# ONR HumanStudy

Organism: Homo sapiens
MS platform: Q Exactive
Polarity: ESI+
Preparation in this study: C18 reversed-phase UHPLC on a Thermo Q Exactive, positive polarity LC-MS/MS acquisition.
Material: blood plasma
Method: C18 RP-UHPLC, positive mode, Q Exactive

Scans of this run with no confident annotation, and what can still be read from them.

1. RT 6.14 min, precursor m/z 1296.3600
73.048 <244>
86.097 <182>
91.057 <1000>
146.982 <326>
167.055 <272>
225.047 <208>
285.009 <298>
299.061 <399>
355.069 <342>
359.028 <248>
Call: Reads as siloxane background ion. Confidence 0.95.

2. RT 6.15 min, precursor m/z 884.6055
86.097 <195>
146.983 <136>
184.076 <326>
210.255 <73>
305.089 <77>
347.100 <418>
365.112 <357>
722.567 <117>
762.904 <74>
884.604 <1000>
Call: By mass alone: 86.097 C5H12N+. No confident formula. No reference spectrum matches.

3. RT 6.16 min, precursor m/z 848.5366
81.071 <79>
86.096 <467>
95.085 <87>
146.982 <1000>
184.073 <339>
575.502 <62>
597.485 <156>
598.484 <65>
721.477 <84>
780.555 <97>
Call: Tentative composition C45H80NNaO10P+. A better scan would help confirm this. Confidence 0.75.
Annotated peaks: 146.982: C2H5NaO4P+; 95.085: C7H11+; 86.096: C5H12N+; 81.071: C6H9+
Chance of each structure for C45H80NO10P [M+Na]+: CCCCCCCCCCCCCCCCC(=O)OC(COC(=O)CCCC=CCC1C=CC(=O)C1C=CC(O)CCCCC)COP(=O)([O-])OCC[N+](C)(C)C: 0.09; CCCCCCCCCCCCCCCCC(=O)OCC(COP(=O)([O-])OCC[N+](C)(C)C)OC(=O)CCCC=CCC1C=CC(=O)C1C=CC(O)CCCCC: 0.05; not listed: 0.86

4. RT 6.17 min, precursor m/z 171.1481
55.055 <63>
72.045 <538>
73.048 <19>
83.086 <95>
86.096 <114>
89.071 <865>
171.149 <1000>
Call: Ion C9H19N2O+, likely [M+H]+ of C9H18N2O; structure open. Confidence 0.89.
Annotated peaks: 171.149: C9H19N2O+ (precursor); 89.071: C3H9N2O+ (C6H10 lost); 86.096: C5H12N+ (C4H7NO lost); 83.086: C6H11+ (C3H8N2O lost); 72.045: C3H6NO+ (C6H13N lost); 55.055: C4H7+
Chance of each structure for C9H18N2O [M+H]+: 3-Cyclohexyl-1,1-dimethylurea, CN(C)C(=O)NC1CCCCC1: 0.28; not listed: 0.72

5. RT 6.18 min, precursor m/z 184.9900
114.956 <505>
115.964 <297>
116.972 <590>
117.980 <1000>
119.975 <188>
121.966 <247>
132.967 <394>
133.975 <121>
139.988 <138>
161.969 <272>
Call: Reads as inorganic or metal-containing ion. Confidence 0.80.

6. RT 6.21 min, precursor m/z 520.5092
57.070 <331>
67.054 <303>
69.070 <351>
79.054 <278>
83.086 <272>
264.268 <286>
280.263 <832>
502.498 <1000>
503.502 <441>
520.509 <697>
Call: Ion C34H66NO2+, likely [M+H-H2O]+ of C34H67NO3; structure open. Confidence 0.72.
Annotated peaks: 520.509: C34H66NO2+ (precursor); 502.498: C34H64NO+ (H2O lost); 280.263: C18H34NO+; 264.268: C18H34N+; 83.086: C6H11+; 79.054: C6H7+; 69.070: C5H9+; 67.054: C5H7+; 57.070: C4H9+

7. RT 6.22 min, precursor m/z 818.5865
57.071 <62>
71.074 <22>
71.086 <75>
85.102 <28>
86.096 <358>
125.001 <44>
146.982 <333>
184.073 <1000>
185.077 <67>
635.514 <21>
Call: Tentatively the lipid PC 36:2;O2 (C44H84NO10P, [M+H]+). A better scan would help confirm this. Confidence 0.64.
Annotated peaks: 184.073: C5H15NO4P+; 86.096: C5H12N+; 71.086: C5H11+; 57.071: C4H9+

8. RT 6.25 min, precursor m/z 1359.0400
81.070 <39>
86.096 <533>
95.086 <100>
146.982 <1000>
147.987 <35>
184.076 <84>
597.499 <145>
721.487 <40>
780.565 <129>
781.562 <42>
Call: By mass alone: 95.086 C7H11+, 86.096 C5H12N+. No confident formula. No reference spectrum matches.

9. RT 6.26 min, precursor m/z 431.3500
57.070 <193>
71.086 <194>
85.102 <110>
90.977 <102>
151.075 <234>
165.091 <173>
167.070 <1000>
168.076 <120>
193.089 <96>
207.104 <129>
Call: Tentative composition C28H47O3+. Confidence 0.68.
Annotated peaks: 167.070: C9H11O3+; 165.091: C10H13O2+; 151.075: C9H11O2+; 85.102: C6H13+; 71.086: C5H11+; 57.070: C4H9+
Chance of each structure for C28H46O3 [M+H]+: CC(=CCC1=C(O)C(C)=C(C)C(=O)C1=O)CCCC(C)CCCC(C)CCCC(C)C: 0.28; CC1=C(C)C2=C(CCC(C)(CCCC(C)CCCC(C)CCCC(C)C)O2)C(=O)C1=O: 0.16; COC1=C(CC=C(C)CCCC(C)CCCC(C)CCCC(C)C)C(=O)C(C)=CC1=O: 0.04; not listed: 0.52

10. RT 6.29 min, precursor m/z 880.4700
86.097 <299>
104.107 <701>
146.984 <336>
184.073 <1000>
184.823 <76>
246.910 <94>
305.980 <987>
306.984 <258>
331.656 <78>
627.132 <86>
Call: By mass alone: 104.107 C5H14NO+, 86.097 C5H12N+. Often a marker: 104.107 (choline); isomers are possible. No confident formula. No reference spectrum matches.

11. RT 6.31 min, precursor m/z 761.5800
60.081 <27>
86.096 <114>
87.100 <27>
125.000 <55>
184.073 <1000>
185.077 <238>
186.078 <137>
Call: Tentative composition C41H82N2O8P+. Another ion of the same compound would help confirm this. Confidence 0.51.
Annotated peaks: 184.073: C5H15NO4P+; 125.000: C2H6O4P+; 86.096: C5H12N+

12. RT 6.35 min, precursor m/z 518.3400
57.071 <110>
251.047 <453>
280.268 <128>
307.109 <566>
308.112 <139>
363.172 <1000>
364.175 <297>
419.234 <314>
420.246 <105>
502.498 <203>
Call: Tentative composition C30H49NO4P+. Confidence 0.70.
Annotated peaks: 419.234: C24H36O4P+ (C6H13N lost); 363.172: C20H28O4P+; 307.109: C16H20O4P+; 251.047: C12H12O4P+; 57.071: C4H9+
Chance of each structure for C30H45O4P [M+NH4]+: C=COP(=O)(Oc1ccc(C(C)(C)C)cc1C(C)(C)C)Oc1ccc(C(C)(C)C)cc1C(C)(C)C (in silico): 0.18; not listed: 0.82

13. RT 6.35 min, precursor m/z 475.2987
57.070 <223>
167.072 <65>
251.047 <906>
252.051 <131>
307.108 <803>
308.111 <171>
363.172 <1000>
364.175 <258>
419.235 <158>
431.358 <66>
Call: Ion C28H44O4P+, likely [M+H]+ of C28H43O4P; structure open. Class: Organic phosphoric acids and derivatives. Confidence 0.90.
Annotated peaks: 419.235: C24H36O4P+ (C4H8 lost); 363.172: C20H28O4P+; 307.108: C16H20O4P+; 251.047: C12H12O4P+; 57.070: C4H9+
Chance of each structure for C28H43O4P [M+H]+: bis(2,4-ditert-butylphenyl) hydrogen phosphate, CC(C)(C)c1ccc(OP(=O)(O)Oc2ccc(C(C)(C)C)cc2C(C)(C)C)c(C(C)(C)C)c1: 0.30; bis(2,6-ditert-butylphenyl) hydrogen phosphate, CC(C)(C)c1cccc(C(C)(C)C)c1OP(=O)(O)Oc1c(C(C)(C)C)cccc1C(C)(C)C: 0.07; CC(C)(C)CC(C)(C)c1ccc(OP(=O)(O)Oc2ccc(C(C)(C)CC(C)(C)C)cc2)cc1: 0.04; bis(3,5-ditert-butylphenyl) hydrogen phosphate, CC(C)(C)c1cc(OP(=O)(O)Oc2cc(C(C)(C)C)cc(C(C)(C)C)c2)cc(C(C)(C)C)c1: 0.03; not listed: 0.56

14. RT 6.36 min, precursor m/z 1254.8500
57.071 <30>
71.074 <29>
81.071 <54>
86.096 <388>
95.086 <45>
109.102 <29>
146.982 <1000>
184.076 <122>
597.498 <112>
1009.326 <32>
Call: By mass alone: 86.096 C5H12N+, 81.071 C6H9+. No confident formula. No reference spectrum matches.

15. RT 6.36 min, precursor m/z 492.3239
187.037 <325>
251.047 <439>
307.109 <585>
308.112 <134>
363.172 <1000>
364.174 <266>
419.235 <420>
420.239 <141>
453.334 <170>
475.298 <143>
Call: Tentatively bis(2,4-ditert-butylphenyl) hydrogen phosphate, CC(C)(C)c1ccc(OP(=O)(O)Oc2ccc(C(C)(C)C)cc2C(C)(C)C)c(C(C)(C)C)c1 (C28H43O4P, [M+NH4]+). Class: Organic phosphoric acids and derivatives. Confidence 0.63.
Annotated peaks: 475.298: C28H44O4P+ (NH3 lost); 419.235: C24H36O4P+ (C4H11N lost); 363.172: C20H28O4P+; 307.109: C16H20O4P+; 251.047: C12H12O4P+
Chance of each structure for C28H43O4P [M+NH4]+: bis(2,4-ditert-butylphenyl) hydrogen phosphate, CC(C)(C)c1ccc(OP(=O)(O)Oc2ccc(C(C)(C)C)cc2C(C)(C)C)c(C(C)(C)C)c1: 0.63; bis(2,6-ditert-butylphenyl) hydrogen phosphate, CC(C)(C)c1cccc(C(C)(C)C)c1OP(=O)(O)Oc1c(C(C)(C)C)cccc1C(C)(C)C: 0.04; bis(3,5-ditert-butylphenyl) hydrogen phosphate, CC(C)(C)c1cc(OP(=O)(O)Oc2cc(C(C)(C)C)cc(C(C)(C)C)c2)cc(C(C)(C)C)c1: 0.03; not listed: 0.30

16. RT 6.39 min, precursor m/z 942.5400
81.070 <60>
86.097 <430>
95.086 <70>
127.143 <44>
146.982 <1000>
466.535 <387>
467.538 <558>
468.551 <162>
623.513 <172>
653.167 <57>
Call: By mass alone: 95.086 C7H11+, 86.097 C5H12N+, 81.070 C6H9+. Often a marker: 86.097 (leucine or isoleucine immonium); isomers are possible. No confident formula. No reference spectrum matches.

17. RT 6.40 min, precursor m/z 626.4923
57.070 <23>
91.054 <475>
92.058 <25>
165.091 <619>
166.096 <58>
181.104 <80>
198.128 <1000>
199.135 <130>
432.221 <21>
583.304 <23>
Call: Tentative composition C43H64NO2+. Confidence 0.63.
Annotated peaks: 199.135: C14H17N+•; 198.128: C14H16N+; 165.091: C10H13O2+; 91.054: C7H7+
Chance of each structure for C43H63NO2 [M+H]+: Cc1c(C)c2c(c(CN(Cc3ccccc3)Cc3ccccc3)c1O)CCC(C)(CCCC(C)CCCC(C)CCCC(C)C)O2 (in silico): 0.20; not listed: 0.80

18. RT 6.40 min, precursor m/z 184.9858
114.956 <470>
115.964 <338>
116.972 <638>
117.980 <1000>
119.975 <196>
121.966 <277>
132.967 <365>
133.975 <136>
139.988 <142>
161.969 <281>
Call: Reads as inorganic or metal-containing ion. Confidence 0.80.

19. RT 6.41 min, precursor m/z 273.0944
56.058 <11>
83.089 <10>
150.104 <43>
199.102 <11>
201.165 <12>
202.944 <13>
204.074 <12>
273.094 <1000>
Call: Tentative composition C10H18NaO7+. Another ion of the same compound would help confirm this.

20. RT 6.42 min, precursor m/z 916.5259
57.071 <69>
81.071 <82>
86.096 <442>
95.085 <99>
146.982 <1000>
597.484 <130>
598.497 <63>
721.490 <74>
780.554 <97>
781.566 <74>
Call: By mass alone: 95.085 C7H11+, 86.096 C5H12N+, 81.071 C6H9+, 57.071 C4H9+. No confident formula. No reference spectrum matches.

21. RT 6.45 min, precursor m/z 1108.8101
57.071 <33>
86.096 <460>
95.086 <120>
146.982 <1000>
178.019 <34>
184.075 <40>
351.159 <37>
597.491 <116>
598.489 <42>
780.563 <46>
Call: By mass alone: 95.086 C7H11+, 86.096 C5H12N+. No confident formula. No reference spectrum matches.

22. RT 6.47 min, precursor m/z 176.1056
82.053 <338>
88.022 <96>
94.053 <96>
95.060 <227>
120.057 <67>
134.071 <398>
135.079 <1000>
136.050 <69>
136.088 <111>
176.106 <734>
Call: Tentative composition C11H14NO+. A better scan would help confirm this.

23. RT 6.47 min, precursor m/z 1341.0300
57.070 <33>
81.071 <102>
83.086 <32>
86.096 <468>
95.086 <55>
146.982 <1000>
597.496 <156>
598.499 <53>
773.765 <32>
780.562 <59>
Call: By mass alone: 95.086 C7H11+, 86.096 C5H12N+, 81.071 C6H9+. Often a marker: 86.096 (leucine or isoleucine immonium); isomers are possible. No confident formula. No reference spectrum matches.

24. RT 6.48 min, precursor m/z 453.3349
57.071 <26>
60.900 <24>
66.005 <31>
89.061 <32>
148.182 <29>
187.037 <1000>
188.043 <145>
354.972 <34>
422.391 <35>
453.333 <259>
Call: Tentative composition C30H45O3+. A better scan would help confirm this. Much of the strong signal is not assigned to this ion.

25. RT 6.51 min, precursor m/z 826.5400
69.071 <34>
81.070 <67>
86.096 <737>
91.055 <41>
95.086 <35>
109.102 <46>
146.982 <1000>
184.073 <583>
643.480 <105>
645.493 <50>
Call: By mass alone: 86.096 C5H12N+, 81.070 C6H9+. No confident formula. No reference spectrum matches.

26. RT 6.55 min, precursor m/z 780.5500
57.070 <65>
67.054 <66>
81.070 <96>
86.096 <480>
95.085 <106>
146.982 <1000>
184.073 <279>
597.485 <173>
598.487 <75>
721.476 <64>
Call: Ion C42H80NNaO8P+, likely [M+Na]+ of C42H80NO8P; structure open. Class: Glycerophospholipids. Confidence 0.82.
Annotated peaks: 721.476: C39H71NaO8P+ (C3H9N lost); 146.982: C2H5NaO4P+; 95.085: C7H11+; 86.096: C5H12N+; 81.070: C6H9+; 67.054: C5H7+; 57.070: C4H9+

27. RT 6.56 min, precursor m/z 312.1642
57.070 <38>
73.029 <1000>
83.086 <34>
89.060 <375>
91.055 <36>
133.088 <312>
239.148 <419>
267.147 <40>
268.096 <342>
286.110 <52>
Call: Tentative composition C12H26NO8+. Confidence 0.82.
Annotated peaks: 239.148: C10H23O6+ (C2H3NO2 lost); 89.060: C4H9O2+; 73.029: C3H5O2+

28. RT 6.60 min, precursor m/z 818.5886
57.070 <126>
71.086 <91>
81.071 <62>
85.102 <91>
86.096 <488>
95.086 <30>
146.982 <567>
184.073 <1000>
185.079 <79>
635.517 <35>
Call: Tentatively the lipid PC 36:2;O2 (C44H84NO10P, [M+H]+). Confidence 0.61.
Annotated peaks: 184.073: C5H15NO4P+; 86.096: C5H12N+; 85.102: C6H13+; 81.071: C6H9+; 71.086: C5H11+; 57.070: C4H9+

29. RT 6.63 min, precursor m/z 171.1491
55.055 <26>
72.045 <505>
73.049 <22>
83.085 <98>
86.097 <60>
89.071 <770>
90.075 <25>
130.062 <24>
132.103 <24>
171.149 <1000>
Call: Ion C9H19N2O+, likely [M+H]+ of C9H18N2O; structure open. Confidence 0.89.
Annotated peaks: 171.149: C9H19N2O+ (precursor); 89.071: C3H9N2O+ (C6H10 lost); 86.097: C5H12N+ (C4H7NO lost); 83.085: C6H11+ (C3H8N2O lost); 72.045: C3H6NO+ (C6H13N lost)
Chance of each structure for C9H18N2O [M+H]+: 3-Cyclohexyl-1,1-dimethylurea, CN(C)C(=O)NC1CCCCC1: 0.28; not listed: 0.72

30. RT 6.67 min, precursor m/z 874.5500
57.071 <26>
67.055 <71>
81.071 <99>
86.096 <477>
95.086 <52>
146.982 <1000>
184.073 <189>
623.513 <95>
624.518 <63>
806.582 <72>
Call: By mass alone: 95.086 C7H11+, 86.096 C5H12N+, 81.071 C6H9+, 67.055 C5H7+. No confident formula. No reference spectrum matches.
